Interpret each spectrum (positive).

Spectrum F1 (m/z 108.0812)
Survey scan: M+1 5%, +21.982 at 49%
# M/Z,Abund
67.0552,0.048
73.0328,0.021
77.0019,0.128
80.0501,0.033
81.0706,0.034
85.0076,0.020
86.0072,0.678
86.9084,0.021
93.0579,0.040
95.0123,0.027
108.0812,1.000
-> Tentative composition C7H10N+. The call may need more than this one scan. Observed at 421 s. CE 30.

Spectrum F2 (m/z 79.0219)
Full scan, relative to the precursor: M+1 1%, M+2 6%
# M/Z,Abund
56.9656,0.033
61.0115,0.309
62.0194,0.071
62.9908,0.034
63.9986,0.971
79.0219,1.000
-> Tentative composition C2H7OS+. Observed at 422 s. CE 30.
Peak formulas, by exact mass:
- m/z 61.0115 C2H5S+ (loss of H2O)
- m/z 79.0219 C2H7OS+ precursor
Structure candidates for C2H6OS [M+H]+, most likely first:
- Dimethyl sulfoxide, C[S+](C)[O-] 0.41
- 2-Mercaptoethanol, OCCS 0.04
- something else 0.55

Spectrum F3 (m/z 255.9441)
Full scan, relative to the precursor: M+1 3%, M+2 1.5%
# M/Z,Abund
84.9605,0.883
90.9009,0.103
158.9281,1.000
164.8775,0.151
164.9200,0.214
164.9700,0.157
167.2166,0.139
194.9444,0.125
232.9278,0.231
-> Likely inorganic or metal-containing ion. A better scan would help confirm this. Observed at 427 s. CE 30.

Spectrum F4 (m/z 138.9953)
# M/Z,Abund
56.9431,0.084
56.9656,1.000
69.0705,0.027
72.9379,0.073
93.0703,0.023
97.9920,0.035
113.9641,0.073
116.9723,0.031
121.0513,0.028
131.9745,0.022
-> Likely inorganic or metal-containing ion. The spectrum may be mixed. Observed at 427 s. CE 30.

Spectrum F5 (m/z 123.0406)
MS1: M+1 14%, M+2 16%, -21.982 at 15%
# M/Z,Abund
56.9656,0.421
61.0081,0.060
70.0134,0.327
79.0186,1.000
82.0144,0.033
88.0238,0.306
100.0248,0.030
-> Probably not a sample metabolite as such: magnesium adduct ion, MgC4H7N2O+. Observed at 428 s. CE 30.

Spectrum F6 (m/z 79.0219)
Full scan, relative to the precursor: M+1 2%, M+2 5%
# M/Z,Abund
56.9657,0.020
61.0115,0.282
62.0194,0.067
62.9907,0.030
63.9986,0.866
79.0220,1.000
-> Tentative composition C2H7OS+. Observed at 429 s. CE 30.
Peak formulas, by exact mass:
- m/z 61.0115 C2H5S+ (loss of H2O)
- m/z 79.0220 C2H7OS+ precursor
Structure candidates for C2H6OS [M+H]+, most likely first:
- Dimethyl sulfoxide, C[S+](C)[O-] 0.41
- 2-Mercaptoethanol, OCCS 0.04
- something else 0.55

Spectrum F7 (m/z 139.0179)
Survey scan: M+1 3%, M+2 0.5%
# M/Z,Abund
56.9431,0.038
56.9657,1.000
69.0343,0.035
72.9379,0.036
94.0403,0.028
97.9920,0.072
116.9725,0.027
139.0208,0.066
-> Likely inorganic or metal-containing ion. Observed at 431 s. CE 30.

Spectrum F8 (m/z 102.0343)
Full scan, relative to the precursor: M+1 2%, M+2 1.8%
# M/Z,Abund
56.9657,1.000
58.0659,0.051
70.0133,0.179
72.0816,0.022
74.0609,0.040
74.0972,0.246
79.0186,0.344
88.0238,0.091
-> No formula scored well. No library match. Observed at 432 s. CE 30.

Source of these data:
Organism or sample type: Homo sapiens
MS platform: Thermo Q Exactive Orbitrap
Material: cultured cells
Strain: T24 bladder cancer cell line
Method: positive mode, reversed phase
Time: 24 h
Run details: chromatography: Reversed phase; Acquity UPLC HSS T3 (150 x 2.1mm,1.8um); sample source: T24 cells
Project: Multilevel Plasticity and Altered Glycosylation Drive Aggressiveness in Hypoxic and Glucose-Deprived Bladder Cancer Cells
